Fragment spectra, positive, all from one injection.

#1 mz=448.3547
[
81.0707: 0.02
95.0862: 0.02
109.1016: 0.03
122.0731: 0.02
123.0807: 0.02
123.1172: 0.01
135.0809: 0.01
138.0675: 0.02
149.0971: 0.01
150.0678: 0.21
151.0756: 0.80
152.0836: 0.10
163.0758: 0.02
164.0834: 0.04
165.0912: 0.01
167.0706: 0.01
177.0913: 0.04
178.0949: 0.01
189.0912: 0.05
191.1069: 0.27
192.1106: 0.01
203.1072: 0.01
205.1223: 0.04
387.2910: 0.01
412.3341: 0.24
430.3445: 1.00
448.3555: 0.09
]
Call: Precursor loses H2O to 430.3445, 2 H2O to 412.3341. Tentative formulas, best first: C26H46N3O3+ (score 0.83, explains 100%). Top candidate: [M+H]+ of C26H45N3O3. Assuming C26H46N3O3+: fragment formulas: 430.3445 C26H44N3O2+, 412.3341 C26H42N3O+, 191.1069 C12H15O2+, 189.0912 C12H13O2+, 177.0913 C11H13O2+, 151.0756 C9H11O2+. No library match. It comes off at 616 s.

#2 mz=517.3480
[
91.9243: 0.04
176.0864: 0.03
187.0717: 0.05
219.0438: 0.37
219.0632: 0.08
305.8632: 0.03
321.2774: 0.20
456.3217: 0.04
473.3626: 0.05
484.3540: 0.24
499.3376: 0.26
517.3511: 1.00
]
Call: Ion formula probably C29H50NaO6+. A better scan would help confirm this. It comes off at 618 s.

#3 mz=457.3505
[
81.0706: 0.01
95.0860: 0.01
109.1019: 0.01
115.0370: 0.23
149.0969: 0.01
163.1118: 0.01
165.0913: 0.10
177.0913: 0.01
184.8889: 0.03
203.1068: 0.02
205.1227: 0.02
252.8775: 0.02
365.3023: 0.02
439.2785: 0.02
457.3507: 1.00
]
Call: Tentative formulas, best first: C24H50NaO6+ (score 0.16, explains 79%). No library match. It comes off at 620 s.

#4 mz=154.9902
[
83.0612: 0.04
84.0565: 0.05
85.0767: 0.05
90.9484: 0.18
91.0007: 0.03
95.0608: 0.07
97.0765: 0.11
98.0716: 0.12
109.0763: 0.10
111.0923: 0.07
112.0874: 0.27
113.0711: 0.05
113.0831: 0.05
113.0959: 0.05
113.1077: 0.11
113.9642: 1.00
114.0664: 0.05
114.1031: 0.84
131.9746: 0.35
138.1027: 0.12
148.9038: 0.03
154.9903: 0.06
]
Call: Reads as iron adduct ion (FeC4H7N2O+). A better scan would help confirm this. Confidence 0.93. It comes off at 621 s.

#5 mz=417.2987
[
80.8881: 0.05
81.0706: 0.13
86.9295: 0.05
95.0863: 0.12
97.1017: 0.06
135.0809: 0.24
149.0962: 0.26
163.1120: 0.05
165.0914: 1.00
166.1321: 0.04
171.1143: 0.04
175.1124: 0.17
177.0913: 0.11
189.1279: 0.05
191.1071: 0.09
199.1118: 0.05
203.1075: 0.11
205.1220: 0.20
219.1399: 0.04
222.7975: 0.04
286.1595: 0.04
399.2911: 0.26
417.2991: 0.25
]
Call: Likely formula C26H40O4 ([M+H]+, ion C26H41O4+). Confidence 0.83. It comes off at 621 s.
Chance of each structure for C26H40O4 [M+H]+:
8% CC(=CCCCCC(C)C(=O)O)CCCC1(C)CCc2c(C)c(O)c(C)c(C)c2O1
5% CC(=CCCC(C)CCCC1(C)CCc2c(C)c(O)c(C)c(C)c2O1)CCC(=O)O (in silico)
87% something else
Peak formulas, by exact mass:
m/z 81.0706 C6H9+
m/z 95.0863 C7H11+
m/z 97.1017 C7H13+
m/z 135.0809 C9H11O+
m/z 149.0962 C10H13O+
m/z 163.1120 C11H15O+
m/z 165.0914 C10H13O2+
m/z 175.1124 C12H15O+
m/z 177.0913 C11H13O2+
m/z 189.1279 C13H17O+
m/z 191.1071 C12H15O2+
m/z 199.1118 C14H15O+
m/z 203.1075 C13H15O2+
m/z 205.1220 C13H17O2+
m/z 399.2911 C26H39O3+ (loss of H2O)
m/z 417.2991 C26H41O4+ (precursor)

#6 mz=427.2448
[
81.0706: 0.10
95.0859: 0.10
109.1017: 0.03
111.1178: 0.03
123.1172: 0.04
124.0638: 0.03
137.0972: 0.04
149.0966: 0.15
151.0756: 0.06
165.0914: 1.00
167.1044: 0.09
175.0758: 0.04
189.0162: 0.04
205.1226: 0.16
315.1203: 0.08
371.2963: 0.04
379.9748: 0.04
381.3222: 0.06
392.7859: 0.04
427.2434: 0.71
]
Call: By mass alone: 149.0966 C10H13O+, 95.0859 C7H11+, 81.0706 C6H9+. Tentative formulas, best first: C21H35N2O7+ (score 0.32, explains 75%). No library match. It comes off at 623 s.

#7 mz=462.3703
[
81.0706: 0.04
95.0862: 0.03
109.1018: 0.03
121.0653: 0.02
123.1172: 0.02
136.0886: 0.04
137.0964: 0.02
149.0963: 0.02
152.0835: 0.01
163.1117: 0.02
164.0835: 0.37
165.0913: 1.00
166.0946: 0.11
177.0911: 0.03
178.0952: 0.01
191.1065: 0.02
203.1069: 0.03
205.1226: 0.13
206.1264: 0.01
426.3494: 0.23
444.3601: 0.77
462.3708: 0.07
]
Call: Precursor loses H2O to 444.3601, 2 H2O to 426.3494. Tentative formulas, best first: C25H53NO4P+ (score 0.74, explains 92%); C27H48N3O3+ (score 0.24, explains 92%). Top candidate: [M+H]+ of C25H52NO4P. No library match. It comes off at 625 s.

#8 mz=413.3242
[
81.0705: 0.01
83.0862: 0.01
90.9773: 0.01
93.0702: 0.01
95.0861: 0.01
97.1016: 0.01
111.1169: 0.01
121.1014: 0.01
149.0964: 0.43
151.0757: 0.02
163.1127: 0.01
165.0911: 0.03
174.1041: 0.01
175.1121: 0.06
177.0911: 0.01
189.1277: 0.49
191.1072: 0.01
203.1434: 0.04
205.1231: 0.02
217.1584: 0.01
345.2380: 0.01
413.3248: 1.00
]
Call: By mass alone: 149.0964 C10H13O+. No formula scored well. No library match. It comes off at 626 s.

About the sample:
Species: Mus musculus
MS platform: Q Exactive
Health: healthy
Method: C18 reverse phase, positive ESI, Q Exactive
Treatment: normal chow diet (control)
Material: feces
Time: day 82
Extract: methanol-water (4:1)
Study: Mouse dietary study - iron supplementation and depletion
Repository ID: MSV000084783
